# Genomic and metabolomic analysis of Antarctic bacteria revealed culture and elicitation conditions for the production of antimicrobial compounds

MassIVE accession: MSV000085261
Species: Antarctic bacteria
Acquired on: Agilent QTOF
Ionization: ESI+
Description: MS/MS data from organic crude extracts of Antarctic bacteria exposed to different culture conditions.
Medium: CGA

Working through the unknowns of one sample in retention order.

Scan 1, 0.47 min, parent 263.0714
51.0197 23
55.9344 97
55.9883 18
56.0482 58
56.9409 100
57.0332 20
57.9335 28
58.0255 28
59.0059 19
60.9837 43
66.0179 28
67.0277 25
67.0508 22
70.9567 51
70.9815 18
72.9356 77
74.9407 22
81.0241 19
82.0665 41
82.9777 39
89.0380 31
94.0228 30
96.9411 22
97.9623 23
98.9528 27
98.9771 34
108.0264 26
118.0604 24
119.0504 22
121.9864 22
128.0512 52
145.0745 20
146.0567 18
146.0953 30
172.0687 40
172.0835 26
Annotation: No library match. No confident formula. By mass alone: 82.0665 C5H8N+, 67.0277 C3H3N2+, 57.0332 C3H5O+, 56.0482 C3H6N+.

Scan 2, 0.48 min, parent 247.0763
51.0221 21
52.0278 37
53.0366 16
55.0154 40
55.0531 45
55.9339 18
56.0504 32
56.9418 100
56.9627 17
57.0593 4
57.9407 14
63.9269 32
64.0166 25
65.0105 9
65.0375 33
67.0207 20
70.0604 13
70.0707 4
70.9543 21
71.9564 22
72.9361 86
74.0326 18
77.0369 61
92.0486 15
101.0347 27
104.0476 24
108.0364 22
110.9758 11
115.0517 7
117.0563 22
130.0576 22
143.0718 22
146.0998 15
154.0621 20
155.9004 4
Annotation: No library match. No confident formula. By mass alone: 56.0504 C3H6N+, 55.0531 C4H7+.

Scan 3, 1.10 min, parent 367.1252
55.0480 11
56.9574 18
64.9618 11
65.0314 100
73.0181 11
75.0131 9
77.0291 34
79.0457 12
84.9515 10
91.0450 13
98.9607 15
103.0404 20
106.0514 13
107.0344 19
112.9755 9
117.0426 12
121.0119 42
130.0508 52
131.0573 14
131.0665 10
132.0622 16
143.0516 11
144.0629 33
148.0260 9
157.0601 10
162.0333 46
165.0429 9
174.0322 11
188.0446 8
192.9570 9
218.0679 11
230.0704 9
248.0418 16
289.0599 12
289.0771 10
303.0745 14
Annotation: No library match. No confident formula. Mass differences fit C6H6 to 289.0771.

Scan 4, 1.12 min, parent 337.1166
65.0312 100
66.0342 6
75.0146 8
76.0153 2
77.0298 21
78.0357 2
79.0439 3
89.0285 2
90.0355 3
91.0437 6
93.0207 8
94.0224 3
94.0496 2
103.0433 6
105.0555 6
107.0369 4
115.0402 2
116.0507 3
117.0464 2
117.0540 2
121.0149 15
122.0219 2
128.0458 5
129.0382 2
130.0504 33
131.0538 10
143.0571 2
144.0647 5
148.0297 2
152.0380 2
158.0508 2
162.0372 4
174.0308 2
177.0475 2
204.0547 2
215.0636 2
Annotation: Ion formula probably C17H18N2NaO4+. Another ion of the same compound would help confirm this. Some main peaks are unassigned, so the spectrum may be mixed.

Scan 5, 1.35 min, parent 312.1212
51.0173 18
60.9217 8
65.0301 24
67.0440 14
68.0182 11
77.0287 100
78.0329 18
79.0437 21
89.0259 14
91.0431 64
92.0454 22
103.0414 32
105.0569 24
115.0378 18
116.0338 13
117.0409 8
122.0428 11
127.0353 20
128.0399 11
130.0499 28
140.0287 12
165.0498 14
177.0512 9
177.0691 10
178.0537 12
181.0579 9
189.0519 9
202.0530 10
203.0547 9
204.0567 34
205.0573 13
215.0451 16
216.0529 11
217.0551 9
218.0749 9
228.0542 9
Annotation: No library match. No confident formula. By mass alone: 116.0338 C4H6NO3+.

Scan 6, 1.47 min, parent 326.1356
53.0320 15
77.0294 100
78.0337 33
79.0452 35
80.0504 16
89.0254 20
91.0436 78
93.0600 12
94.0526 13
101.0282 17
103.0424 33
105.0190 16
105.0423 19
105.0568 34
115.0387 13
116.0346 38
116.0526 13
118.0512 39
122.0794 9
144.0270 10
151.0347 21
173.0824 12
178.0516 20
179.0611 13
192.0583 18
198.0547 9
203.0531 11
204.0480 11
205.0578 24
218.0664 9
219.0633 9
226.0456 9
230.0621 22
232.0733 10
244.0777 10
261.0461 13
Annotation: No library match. No confident formula. By mass alone: 122.0794 C4H12NO3+, 115.0387 C5H7O3+.

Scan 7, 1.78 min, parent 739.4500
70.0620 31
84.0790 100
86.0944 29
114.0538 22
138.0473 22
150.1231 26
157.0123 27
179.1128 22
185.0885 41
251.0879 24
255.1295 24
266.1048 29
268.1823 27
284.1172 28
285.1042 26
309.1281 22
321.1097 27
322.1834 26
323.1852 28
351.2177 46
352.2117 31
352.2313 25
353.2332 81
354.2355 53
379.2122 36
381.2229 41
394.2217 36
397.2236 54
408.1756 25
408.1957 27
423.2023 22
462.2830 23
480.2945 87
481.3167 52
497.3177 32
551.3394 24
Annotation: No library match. No confident formula. By mass alone: 84.0790 C5H10N+.
